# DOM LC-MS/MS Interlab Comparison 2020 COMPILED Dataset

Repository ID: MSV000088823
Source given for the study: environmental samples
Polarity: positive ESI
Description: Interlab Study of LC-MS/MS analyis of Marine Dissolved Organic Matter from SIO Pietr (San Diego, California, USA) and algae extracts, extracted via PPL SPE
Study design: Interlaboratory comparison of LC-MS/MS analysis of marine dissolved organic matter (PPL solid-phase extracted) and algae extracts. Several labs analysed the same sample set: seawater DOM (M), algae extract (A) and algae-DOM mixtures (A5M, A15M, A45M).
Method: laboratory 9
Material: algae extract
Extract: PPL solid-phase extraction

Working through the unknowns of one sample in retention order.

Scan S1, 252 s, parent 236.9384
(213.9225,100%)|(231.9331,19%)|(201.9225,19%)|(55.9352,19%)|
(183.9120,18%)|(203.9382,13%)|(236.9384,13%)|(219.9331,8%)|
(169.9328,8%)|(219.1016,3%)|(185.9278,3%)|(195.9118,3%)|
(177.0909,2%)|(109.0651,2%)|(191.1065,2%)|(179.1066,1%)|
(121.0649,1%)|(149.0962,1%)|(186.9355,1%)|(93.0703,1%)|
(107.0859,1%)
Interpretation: Likely inorganic or metal-containing ion. Confidence 0.80.

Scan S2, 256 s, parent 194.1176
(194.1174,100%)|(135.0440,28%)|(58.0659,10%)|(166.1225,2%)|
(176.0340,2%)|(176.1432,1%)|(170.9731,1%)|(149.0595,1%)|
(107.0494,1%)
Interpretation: Ion C11H16NO2+, likely [M]+ of C11H16NO2; structure open. Confidence 0.87.
Possible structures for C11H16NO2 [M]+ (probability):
(4-carboxyphenyl)methyl-trimethylazanium, C[N+](C)(C)Cc1ccc(C(=O)O)cc1, p=53%
(3-carboxyphenyl)methyl-trimethylazanium, C[N+](C)(C)Cc1cccc(C(=O)O)c1, p=6%
not listed, p=41%
Annotated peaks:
m/z 58.0659 C3H8N+
m/z 135.0440 C8H7O2+ loss of C3H9N
m/z 166.1225 C10H16NO+ loss of CO
m/z 194.1174 C11H16NO2+ precursor

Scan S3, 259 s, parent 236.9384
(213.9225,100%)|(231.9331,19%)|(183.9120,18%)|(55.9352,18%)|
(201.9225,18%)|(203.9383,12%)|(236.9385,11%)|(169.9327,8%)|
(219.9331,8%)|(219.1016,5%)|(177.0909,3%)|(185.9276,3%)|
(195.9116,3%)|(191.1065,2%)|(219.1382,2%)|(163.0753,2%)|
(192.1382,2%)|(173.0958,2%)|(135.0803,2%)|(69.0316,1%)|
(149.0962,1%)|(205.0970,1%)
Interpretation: Likely inorganic or metal-containing ion. Confidence 0.80.

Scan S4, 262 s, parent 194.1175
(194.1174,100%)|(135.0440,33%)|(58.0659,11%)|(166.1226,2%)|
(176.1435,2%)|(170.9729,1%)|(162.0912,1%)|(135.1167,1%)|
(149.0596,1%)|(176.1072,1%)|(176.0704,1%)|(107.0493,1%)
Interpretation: Ion C11H16NO2+, likely [M]+ of C11H16NO2; structure open. Confidence 0.87.
Possible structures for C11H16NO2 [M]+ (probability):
(4-carboxyphenyl)methyl-trimethylazanium, C[N+](C)(C)Cc1ccc(C(=O)O)cc1, p=52%
(3-carboxyphenyl)methyl-trimethylazanium, C[N+](C)(C)Cc1cccc(C(=O)O)c1, p=6%
not listed, p=42%
Annotated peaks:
m/z 58.0659 C3H8N+
m/z 135.0440 C8H7O2+ loss of C3H9N
m/z 166.1226 C10H16NO+ loss of CO
m/z 194.1174 C11H16NO2+ precursor

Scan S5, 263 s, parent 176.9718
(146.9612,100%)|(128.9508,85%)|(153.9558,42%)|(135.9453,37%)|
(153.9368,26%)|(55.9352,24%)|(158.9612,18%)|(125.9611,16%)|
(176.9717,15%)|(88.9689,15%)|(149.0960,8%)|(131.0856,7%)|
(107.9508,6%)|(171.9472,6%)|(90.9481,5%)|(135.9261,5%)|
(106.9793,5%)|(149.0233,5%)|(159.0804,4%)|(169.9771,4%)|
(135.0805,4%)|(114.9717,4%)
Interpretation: Likely inorganic or metal-containing ion. Confidence 0.80.

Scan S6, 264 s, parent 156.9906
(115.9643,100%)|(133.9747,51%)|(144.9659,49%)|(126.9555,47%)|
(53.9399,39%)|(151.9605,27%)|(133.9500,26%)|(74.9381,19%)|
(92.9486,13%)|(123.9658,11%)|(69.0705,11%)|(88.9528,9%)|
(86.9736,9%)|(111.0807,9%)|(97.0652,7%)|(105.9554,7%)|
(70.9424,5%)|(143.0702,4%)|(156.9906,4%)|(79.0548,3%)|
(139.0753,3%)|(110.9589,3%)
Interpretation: Likely inorganic or metal-containing ion. Confidence 0.80.

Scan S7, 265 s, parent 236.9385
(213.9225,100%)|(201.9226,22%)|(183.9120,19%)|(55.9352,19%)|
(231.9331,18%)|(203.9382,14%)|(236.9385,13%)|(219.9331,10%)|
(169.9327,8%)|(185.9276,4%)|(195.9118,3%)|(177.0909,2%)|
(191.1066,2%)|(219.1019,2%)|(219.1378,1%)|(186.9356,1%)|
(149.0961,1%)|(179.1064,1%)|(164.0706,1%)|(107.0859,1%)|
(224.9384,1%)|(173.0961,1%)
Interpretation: Likely inorganic or metal-containing ion. Confidence 0.80.

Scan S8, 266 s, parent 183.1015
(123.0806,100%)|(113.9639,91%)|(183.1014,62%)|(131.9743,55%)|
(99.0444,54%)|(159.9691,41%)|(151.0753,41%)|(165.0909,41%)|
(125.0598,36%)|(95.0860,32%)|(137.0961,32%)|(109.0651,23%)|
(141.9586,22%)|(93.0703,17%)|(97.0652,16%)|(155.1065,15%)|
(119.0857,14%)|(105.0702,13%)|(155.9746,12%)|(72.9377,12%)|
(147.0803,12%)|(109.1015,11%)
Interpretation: Ion C10H15O3+, likely [M+H]+ of C10H14O3; structure open. Confidence 0.83.
Annotated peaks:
m/z 93.0703 C7H9+ loss of C3H6O3
m/z 95.0860 C7H11+ loss of C3H4O3
m/z 97.0652 C6H9O+ loss of C4H6O2
m/z 99.0444 C5H7O2+ loss of C5H8O
m/z 105.0702 C8H9+ loss of C2H6O3
m/z 109.0651 C7H9O+ loss of C3H6O2
m/z 109.1015 C8H13+ loss of C2H2O3
m/z 119.0857 C9H11+ loss of CH2O2 + H2O
m/z 123.0806 C8H11O+ loss of C2H4O2
m/z 125.0598 C7H9O2+ loss of C3H6O
m/z 137.0961 C9H13O+ loss of CH2O2
m/z 147.0803 C10H11O+ loss of 2 H2O
m/z 151.0753 C9H11O2+ loss of CH4O
m/z 155.1065 C9H15O2+ loss of CO
m/z 165.0909 C10H13O2+ loss of H2O
m/z 183.1014 C10H15O3+ precursor

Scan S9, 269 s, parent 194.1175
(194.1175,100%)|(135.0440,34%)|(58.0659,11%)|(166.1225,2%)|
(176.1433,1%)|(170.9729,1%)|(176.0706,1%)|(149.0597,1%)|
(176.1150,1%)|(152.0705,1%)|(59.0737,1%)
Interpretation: Ion C11H16NO2+, likely [M]+ of C11H16NO2; structure open. Confidence 0.87.
Possible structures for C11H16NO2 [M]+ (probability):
(4-carboxyphenyl)methyl-trimethylazanium, C[N+](C)(C)Cc1ccc(C(=O)O)cc1, p=52%
(3-carboxyphenyl)methyl-trimethylazanium, C[N+](C)(C)Cc1cccc(C(=O)O)c1, p=6%
not listed, p=42%
Annotated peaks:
m/z 58.0659 C3H8N+
m/z 135.0440 C8H7O2+ loss of C3H9N
m/z 166.1225 C10H16NO+ loss of CO
m/z 194.1175 C11H16NO2+ precursor

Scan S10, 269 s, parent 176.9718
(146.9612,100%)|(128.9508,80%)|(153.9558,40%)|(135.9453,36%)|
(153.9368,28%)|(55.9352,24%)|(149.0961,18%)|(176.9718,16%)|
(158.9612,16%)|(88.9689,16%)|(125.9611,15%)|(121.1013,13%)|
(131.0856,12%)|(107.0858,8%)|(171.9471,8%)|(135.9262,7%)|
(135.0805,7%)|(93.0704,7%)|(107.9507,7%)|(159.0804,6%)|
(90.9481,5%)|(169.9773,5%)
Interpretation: Likely inorganic or metal-containing ion. Confidence 0.80.

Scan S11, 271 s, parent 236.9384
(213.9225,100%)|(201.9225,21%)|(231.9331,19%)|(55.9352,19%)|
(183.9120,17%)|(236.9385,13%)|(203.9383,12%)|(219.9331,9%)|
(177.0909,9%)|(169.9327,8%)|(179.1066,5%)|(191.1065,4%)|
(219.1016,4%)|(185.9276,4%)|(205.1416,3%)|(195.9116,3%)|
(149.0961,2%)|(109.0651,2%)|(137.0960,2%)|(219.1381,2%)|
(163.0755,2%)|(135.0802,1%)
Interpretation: Likely inorganic or metal-containing ion. Confidence 0.80.

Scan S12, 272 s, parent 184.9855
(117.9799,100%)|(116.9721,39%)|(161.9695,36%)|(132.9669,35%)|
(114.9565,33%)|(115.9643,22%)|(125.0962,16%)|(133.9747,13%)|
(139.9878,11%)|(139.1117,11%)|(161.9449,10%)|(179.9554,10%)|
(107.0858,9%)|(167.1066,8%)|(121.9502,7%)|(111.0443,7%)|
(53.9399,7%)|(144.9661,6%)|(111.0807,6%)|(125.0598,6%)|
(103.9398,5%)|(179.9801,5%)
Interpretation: Likely inorganic or metal-containing ion. Confidence 0.80.

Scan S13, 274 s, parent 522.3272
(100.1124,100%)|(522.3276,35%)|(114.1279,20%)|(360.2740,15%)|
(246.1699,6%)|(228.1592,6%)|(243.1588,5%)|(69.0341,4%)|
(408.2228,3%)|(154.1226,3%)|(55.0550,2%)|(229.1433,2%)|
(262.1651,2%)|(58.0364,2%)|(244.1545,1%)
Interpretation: Ion C25H48NO10+, likely [M+H]+ of C25H47NO10; structure open. This scan alone may not settle the call. Confidence 0.77.
Annotated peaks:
m/z 69.0341 C4H5O+
m/z 100.1124 C6H14N+
m/z 114.1279 C7H16N+
m/z 228.1592 C12H22NO3+
m/z 243.1588 C13H23O4+
m/z 246.1699 C12H24NO4+
m/z 360.2740 C19H38NO5+
m/z 522.3276 C25H48NO10+ precursor

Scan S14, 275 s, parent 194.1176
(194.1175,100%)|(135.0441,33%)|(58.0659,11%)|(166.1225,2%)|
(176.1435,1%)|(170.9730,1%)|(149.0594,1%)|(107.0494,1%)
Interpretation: Ion C11H16NO2+, likely [M]+ of C11H16NO2; structure open. Confidence 0.88.
Possible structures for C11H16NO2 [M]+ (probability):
(4-carboxyphenyl)methyl-trimethylazanium, C[N+](C)(C)Cc1ccc(C(=O)O)cc1, p=53%
(3-carboxyphenyl)methyl-trimethylazanium, C[N+](C)(C)Cc1cccc(C(=O)O)c1, p=6%
not listed, p=41%
Annotated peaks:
m/z 58.0659 C3H8N+
m/z 135.0441 C8H7O2+ loss of C3H9N
m/z 166.1225 C10H16NO+ loss of CO
m/z 194.1175 C11H16NO2+ precursor

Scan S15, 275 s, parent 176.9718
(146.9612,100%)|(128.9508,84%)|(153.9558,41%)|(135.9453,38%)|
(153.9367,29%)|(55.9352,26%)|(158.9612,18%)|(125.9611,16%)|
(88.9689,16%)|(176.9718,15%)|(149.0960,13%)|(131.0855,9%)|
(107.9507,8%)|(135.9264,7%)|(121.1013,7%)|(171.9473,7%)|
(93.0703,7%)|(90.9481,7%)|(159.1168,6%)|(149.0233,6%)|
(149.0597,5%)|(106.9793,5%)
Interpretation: Likely inorganic or metal-containing ion. Confidence 0.80.
